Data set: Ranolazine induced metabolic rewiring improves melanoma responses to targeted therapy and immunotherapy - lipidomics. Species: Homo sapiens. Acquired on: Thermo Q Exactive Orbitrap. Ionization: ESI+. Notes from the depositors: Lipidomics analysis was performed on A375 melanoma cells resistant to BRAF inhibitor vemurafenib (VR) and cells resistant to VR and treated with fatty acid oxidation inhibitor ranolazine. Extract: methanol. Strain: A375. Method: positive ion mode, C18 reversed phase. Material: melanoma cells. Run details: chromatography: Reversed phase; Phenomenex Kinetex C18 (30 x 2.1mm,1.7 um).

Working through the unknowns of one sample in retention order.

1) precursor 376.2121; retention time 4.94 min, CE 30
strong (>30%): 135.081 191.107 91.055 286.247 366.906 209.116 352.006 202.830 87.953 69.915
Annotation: Likely Bisphenol A (2,3-dihydroxypropyl) glycidyl ether, CC(C)(c1ccc(OCC(O)CO)cc1)c1ccc(OCC2CO2)cc1 (C21H26O5, [M+NH4]+). Some main peaks are unassigned, so the spectrum may be mixed. The spectrum may be mixed.

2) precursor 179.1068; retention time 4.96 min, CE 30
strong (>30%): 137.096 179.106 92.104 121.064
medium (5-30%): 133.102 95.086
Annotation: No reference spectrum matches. Formula: undetermined. Precursor loses C2H2O to 137.096. Fragments with one fitting formula: 133.102 C10H13+, 95.086 C7H11+. The spectrum may be mixed.

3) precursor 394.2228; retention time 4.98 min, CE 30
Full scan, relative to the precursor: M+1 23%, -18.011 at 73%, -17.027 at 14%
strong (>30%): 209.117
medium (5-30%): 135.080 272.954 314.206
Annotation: Best ion formula, uncertain: C21H32NO6+.

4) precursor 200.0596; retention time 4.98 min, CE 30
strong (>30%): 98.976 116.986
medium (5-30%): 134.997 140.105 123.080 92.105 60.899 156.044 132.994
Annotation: Likely calcium adduct ion: CaC7H14NO3+. The spectrum may be mixed.

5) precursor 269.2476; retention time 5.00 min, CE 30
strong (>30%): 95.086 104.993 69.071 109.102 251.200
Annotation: A weak lead: FA 17:1, C17H32O2, [M+H]+. The spectrum may be mixed.
Annotated peaks: 69.071 C5H9+; 95.086 C7H11+ (loss of C10H22O2); 109.102 C8H13+ (loss of C9H20O2)
